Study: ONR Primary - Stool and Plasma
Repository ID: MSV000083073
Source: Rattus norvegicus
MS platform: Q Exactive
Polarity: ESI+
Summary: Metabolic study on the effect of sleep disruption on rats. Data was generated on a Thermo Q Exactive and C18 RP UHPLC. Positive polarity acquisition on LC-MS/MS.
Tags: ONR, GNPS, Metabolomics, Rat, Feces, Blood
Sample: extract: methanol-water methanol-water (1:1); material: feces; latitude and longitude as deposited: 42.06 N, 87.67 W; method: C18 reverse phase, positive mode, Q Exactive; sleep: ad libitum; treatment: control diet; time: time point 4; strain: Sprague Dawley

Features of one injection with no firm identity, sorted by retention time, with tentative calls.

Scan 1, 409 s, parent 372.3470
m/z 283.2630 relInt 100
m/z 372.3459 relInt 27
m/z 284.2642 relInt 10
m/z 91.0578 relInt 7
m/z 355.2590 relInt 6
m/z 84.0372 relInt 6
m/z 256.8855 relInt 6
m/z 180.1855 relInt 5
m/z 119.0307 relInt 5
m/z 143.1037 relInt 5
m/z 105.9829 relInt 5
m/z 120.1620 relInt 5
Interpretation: The ion is C22H46NO3+. This scan alone may not settle the call. (p = 0.95).
Annotated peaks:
- 372.3459 C22H46NO3+ precursor
- 283.2630 C18H35O2+ loss of C4H11NO

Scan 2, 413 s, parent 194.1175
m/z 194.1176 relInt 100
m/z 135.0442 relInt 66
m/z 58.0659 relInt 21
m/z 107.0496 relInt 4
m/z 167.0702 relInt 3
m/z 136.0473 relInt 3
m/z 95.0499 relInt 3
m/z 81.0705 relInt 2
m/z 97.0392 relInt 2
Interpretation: [M]+ of C11H16NO2; best candidate, uncertain: (4-carboxyphenyl)methyl-trimethylazanium, C[N+](C)(C)Cc1ccc(C(=O)O)cc1. (p = 0.57).
Annotated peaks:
- 194.1176 C11H16NO2+ precursor
- 135.0442 C8H7O2+ loss of C3H9N
- 107.0496 C7H7O+ loss of C4H9NO
- 58.0659 C3H8N+ loss of C8H8O2
Possible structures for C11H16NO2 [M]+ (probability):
- (4-carboxyphenyl)methyl-trimethylazanium, C[N+](C)(C)Cc1ccc(C(=O)O)cc1 57%
- (3-carboxyphenyl)methyl-trimethylazanium, C[N+](C)(C)Cc1cccc(C(=O)O)c1 6%
- none of these 37%

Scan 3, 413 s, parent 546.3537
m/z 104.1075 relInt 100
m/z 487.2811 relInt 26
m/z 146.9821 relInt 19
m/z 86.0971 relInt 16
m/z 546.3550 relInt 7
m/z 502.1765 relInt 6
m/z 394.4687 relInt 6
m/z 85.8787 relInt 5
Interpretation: Tentatively the lipid LPC 18:0 (C26H54NO7P, [M+Na]+). (p = 0.62).
Annotated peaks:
- 546.3550 C26H54NNaO7P+ precursor
- 487.2811 C23H45NaO7P+ loss of C3H9N
- 146.9821 C2H5NaO4P+
- 104.1075 C5H14NO+
- 86.0971 C5H12N+

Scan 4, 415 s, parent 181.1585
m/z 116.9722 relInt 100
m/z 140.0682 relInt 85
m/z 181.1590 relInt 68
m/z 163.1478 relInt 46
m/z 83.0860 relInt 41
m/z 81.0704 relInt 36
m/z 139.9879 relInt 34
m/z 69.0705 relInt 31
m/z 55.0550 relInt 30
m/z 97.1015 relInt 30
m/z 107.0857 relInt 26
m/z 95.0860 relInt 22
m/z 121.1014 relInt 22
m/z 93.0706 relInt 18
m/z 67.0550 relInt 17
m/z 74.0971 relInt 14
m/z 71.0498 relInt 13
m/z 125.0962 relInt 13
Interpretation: The ion is C12H21O+. (p = 1.00).
Annotated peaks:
- 181.1590 C12H21O+ precursor
- 163.1478 C12H19+ loss of H2O
- 125.0962 C8H13O+ loss of C4H8
- 121.1014 C9H13+ loss of C3H8O
- 107.0857 C8H11+ loss of C4H10O
- 97.1015 C7H13+ loss of C5H8O
- 95.0860 C7H11+ loss of C5H10O
- 93.0706 C7H9+ loss of C5H12O
- 83.0860 C6H11+ loss of C6H10O
- 81.0704 C6H9+ loss of C6H12O
- 71.0498 C4H7O+ loss of C8H14
- 69.0705 C5H9+ loss of C7H12O
- 67.0550 C5H7+ loss of C7H14O
- 55.0550 C4H7+ loss of C8H14O

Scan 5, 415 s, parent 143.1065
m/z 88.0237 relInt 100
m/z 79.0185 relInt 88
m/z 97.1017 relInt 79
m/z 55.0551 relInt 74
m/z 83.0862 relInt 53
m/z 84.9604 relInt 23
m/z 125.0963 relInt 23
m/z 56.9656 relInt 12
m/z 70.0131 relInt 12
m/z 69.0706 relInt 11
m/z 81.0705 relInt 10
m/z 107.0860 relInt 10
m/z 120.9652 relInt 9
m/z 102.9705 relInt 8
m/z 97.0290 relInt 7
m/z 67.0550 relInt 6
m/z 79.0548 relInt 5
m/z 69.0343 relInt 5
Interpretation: Likely formula C8H14O2 ([M+H]+, ion C8H15O2+). (p = 0.84).
Annotated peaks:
- 125.0963 C8H13O+ loss of H2O
- 107.0860 C8H11+ loss of 2 H2O
- 97.1017 C7H13+ loss of CH2O2
- 83.0862 C6H11+ loss of C2H4O2
- 81.0705 C6H9+ loss of C2H6O2
- 79.0548 C6H7+ loss of C2H8O2
- 69.0706 C5H9+ loss of C3H6O2
- 69.0343 C4H5O+ loss of C4H10O
- 67.0550 C5H7+ loss of C3H8O2
- 55.0551 C4H7+ loss of C4H8O2

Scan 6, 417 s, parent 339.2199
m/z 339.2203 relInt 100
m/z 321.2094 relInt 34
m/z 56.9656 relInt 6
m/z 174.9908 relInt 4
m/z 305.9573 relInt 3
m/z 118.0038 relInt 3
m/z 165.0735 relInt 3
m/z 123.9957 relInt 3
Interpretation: Losses from the precursor: H2O to 321.2094. Candidate ion formulas, none certain: C16H35O5S+ (44% of fragment height).

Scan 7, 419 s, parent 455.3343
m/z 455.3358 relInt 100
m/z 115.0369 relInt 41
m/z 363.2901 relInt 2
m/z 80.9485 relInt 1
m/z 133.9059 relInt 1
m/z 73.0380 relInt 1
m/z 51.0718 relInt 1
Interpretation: Ion formula probably C24H48NaO6+. (p = 0.88).
Annotated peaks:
- 455.3358 C24H48NaO6+ precursor
- 363.2901 C23H39O3+ loss of CH9NaO3
- 115.0369 C3H8NaO3+

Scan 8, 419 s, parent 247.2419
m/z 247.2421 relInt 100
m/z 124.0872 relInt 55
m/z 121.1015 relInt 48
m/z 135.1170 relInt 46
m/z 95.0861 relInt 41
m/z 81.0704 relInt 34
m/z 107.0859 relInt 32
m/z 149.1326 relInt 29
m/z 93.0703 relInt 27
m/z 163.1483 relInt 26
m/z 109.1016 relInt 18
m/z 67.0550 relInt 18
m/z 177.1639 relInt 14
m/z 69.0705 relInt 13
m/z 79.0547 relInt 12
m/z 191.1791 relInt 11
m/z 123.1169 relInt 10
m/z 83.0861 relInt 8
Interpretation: The ion is C18H31+. (p = 1.00).
Annotated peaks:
- 247.2421 C18H31+ precursor
- 191.1791 C14H23+ loss of C4H8
- 177.1639 C13H21+ loss of C5H10
- 163.1483 C12H19+ loss of C6H12
- 149.1326 C11H17+ loss of C7H14
- 135.1170 C10H15+ loss of C8H16
- 123.1169 C9H15+ loss of C9H16
- 121.1015 C9H13+ loss of C9H18
- 109.1016 C8H13+ loss of C10H18
- 107.0859 C8H11+ loss of C10H20
- 95.0861 C7H11+ loss of C11H20
- 93.0703 C7H9+ loss of C11H22
- 83.0861 C6H11+ loss of C12H20
- 81.0704 C6H9+ loss of C12H22
- 79.0547 C6H7+ loss of C12H24
- 69.0705 C5H9+ loss of C13H22
- 67.0550 C5H7+ loss of C13H24

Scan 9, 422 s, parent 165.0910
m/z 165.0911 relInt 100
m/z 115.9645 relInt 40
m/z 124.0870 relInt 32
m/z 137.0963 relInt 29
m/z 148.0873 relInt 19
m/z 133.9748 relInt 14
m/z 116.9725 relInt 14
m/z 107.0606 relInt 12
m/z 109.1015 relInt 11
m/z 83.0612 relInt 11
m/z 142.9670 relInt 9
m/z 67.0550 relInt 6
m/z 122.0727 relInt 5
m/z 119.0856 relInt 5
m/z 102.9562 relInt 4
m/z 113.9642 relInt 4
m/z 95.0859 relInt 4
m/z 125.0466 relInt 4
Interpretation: Ion formula probably C10H13O2+.

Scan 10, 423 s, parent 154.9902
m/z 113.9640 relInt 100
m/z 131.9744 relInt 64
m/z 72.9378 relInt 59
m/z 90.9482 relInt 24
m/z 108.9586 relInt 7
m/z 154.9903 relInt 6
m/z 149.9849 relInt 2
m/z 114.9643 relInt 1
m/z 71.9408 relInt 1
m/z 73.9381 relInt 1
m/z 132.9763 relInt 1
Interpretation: Likely inorganic or metal-containing ion. (p = 0.80)

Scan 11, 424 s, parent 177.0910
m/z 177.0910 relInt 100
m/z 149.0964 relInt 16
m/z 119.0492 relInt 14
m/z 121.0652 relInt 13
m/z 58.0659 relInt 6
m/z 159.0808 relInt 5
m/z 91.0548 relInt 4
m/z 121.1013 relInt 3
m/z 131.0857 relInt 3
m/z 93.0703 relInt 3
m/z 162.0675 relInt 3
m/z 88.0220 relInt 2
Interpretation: Likely formula C11H12O2 ([M+H]+, ion C11H13O2+). (p = 0.72).
Annotated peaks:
- 177.0910 C11H13O2+ precursor
- 162.0675 C10H10O2+•
- 159.0808 C11H11O+ loss of H2O
- 149.0964 C10H13O+ loss of CO
- 131.0857 C10H11+ loss of CH2O2
- 121.1013 C9H13+ loss of C2O2
- 121.0652 C8H9O+ loss of C3H4O
- 119.0492 C8H7O+ loss of C3H6O
- 93.0703 C7H9+ loss of C4H4O2
- 91.0548 C7H7+ loss of C4H6O2

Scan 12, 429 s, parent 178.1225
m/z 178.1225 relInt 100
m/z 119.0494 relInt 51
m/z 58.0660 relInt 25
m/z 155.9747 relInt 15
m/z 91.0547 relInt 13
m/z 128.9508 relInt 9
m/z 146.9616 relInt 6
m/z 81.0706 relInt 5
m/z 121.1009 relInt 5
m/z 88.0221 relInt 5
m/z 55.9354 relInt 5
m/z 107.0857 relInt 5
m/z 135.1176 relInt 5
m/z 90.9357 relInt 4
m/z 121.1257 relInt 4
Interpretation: Likely formula C11H16NO ([M]+, ion C11H16NO+). (p = 0.87).
Annotated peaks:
- 178.1225 C11H16NO+ precursor
- 135.1176 C10H15+ loss of HNCO
- 121.1009 C9H13+ loss of C2H3NO
- 119.0494 C8H7O+ loss of C3H9N
- 107.0857 C8H11+ loss of C3H5NO
- 91.0547 C7H7+ loss of C4H9NO
- 81.0706 C6H9+ loss of C5H7NO
- 58.0660 C3H8N+ loss of C8H8O
Possible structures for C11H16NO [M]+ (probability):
- (2-formylphenyl)methyl-trimethylazanium, C[N+](C)(C)Cc1ccccc1C=O 35%
- trimethyl(phenacyl)azanium, C[N+](C)(C)CC(=O)c1ccccc1 14%
- (3-formylphenyl)methyl-trimethylazanium, C[N+](C)(C)Cc1cccc(C=O)c1 12%
- (4-formylphenyl)methyl-trimethylazanium, C[N+](C)(C)Cc1ccc(C=O)cc1 10%
- none of these 29%

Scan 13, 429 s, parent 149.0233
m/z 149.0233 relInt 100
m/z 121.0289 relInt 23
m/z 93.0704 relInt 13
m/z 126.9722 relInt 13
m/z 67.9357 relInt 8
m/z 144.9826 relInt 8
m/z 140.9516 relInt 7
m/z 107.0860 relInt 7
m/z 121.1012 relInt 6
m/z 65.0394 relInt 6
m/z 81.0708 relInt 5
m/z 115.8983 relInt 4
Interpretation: Ion formula probably C8H5O3+.

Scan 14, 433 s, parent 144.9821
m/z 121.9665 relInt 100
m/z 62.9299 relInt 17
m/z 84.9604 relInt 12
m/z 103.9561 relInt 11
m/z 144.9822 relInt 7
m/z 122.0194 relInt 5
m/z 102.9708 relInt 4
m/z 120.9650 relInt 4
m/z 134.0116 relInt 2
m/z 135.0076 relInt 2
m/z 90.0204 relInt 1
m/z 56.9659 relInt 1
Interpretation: Likely inorganic or metal-containing ion. (p = 0.80)

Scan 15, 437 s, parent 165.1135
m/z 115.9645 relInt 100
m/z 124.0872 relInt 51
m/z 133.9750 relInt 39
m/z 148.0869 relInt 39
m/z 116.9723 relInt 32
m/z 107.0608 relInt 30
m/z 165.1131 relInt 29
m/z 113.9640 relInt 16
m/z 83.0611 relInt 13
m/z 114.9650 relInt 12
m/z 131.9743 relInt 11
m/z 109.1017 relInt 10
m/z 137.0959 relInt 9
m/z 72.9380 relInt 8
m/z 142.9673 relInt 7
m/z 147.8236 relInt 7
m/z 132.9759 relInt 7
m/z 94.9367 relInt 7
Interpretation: Ion formula probably C8H13N4+.

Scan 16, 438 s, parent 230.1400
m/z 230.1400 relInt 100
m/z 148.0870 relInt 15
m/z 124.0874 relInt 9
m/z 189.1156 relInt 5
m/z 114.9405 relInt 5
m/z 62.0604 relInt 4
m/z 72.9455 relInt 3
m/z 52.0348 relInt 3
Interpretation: The ion is C12H16N5+. This scan alone may not settle the call. (p = 0.98).
Annotated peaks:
- 230.1400 C12H16N5+ precursor
- 148.0870 C8H10N3+ loss of C4H6N2
- 124.0874 C6H10N3+ loss of C6H6N2

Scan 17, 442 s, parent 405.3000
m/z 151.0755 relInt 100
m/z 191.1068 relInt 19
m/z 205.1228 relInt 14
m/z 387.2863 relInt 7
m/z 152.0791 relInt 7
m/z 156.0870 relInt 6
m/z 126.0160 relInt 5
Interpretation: [M+H]+ of C25H40O4; probably 11'-Carboxy-gamma-chromanol, Cc1c(O)cc2c(c1C)OC(C)(CCCC(C)CCCC(C)CCC(=O)O)CC2 or a near isomer. Likely class: Prenol lipids. (p = 0.71).
Annotated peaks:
- 205.1228 C13H17O2+
- 191.1068 C12H15O2+
- 151.0755 C9H11O2+
Possible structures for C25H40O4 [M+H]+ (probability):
- 11'-Carboxy-gamma-chromanol, Cc1c(O)cc2c(c1C)OC(C)(CCCC(C)CCCC(C)CCC(=O)O)CC2 71%
- none of these 29%

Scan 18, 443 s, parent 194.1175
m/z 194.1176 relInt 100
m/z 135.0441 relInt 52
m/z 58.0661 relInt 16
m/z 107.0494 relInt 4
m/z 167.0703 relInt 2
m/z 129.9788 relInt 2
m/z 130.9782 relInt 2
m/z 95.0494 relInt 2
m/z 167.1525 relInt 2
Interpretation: [M]+ of C11H16NO2; best candidate, uncertain: (4-carboxyphenyl)methyl-trimethylazanium, C[N+](C)(C)Cc1ccc(C(=O)O)cc1. (p = 0.58).
Annotated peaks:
- 194.1176 C11H16NO2+ precursor
- 135.0441 C8H7O2+ loss of C3H9N
- 107.0494 C7H7O+ loss of C4H9NO
- 58.0661 C3H8N+ loss of C8H8O2
Possible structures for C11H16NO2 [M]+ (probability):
- (4-carboxyphenyl)methyl-trimethylazanium, C[N+](C)(C)Cc1ccc(C(=O)O)cc1 58%
- (3-carboxyphenyl)methyl-trimethylazanium, C[N+](C)(C)Cc1cccc(C(=O)O)c1 6%
- none of these 36%

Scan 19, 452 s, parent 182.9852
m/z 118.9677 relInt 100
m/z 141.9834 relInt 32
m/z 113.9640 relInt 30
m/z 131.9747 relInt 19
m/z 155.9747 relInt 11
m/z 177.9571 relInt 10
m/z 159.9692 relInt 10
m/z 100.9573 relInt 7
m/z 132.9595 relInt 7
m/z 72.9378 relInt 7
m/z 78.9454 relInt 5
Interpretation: Likely inorganic or metal-containing ion. (p = 0.80)

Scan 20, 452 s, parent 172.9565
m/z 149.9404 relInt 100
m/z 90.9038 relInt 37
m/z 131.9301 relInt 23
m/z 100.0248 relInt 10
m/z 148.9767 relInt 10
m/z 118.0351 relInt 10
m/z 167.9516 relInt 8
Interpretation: Likely inorganic or metal-containing ion. (p = 0.80)

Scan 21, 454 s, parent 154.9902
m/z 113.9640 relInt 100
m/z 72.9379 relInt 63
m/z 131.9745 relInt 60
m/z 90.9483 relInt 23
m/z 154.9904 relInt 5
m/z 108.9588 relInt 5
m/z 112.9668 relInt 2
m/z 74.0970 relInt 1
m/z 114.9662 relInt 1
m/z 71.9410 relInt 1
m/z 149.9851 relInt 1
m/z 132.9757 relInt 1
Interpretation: Likely inorganic or metal-containing ion. (p = 0.80)

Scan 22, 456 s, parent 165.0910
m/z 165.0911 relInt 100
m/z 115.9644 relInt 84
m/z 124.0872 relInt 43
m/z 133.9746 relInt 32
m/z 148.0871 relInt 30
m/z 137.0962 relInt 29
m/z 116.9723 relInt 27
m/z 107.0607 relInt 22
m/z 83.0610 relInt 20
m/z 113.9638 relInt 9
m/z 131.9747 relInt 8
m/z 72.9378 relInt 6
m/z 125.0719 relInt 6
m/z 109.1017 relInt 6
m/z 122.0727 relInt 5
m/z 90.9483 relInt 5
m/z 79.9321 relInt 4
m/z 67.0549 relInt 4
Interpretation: Ion formula probably C10H13O2+.

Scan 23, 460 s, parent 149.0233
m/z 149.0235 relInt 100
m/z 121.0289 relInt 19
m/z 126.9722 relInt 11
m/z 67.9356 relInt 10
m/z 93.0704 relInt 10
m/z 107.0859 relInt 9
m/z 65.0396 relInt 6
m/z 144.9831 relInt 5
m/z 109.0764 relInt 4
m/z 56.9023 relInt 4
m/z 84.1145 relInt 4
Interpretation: Ion formula probably C8H5O3+.

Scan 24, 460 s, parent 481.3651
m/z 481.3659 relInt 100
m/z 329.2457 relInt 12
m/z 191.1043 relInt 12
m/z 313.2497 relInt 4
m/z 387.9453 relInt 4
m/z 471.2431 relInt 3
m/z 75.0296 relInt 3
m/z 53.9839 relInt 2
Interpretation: Ion formula probably C30H50NaO3+. (p = 0.71).
Annotated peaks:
- 481.3659 C30H50NaO3+ precursor
- 329.2457 C20H34NaO2+ loss of C10H16O
- 191.1043 C10H16NaO2+

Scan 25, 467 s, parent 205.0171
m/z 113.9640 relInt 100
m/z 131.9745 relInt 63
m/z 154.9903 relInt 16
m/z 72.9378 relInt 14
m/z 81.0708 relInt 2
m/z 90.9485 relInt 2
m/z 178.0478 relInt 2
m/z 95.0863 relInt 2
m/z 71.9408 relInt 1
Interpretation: Likely inorganic or metal-containing ion. (p = 0.80)
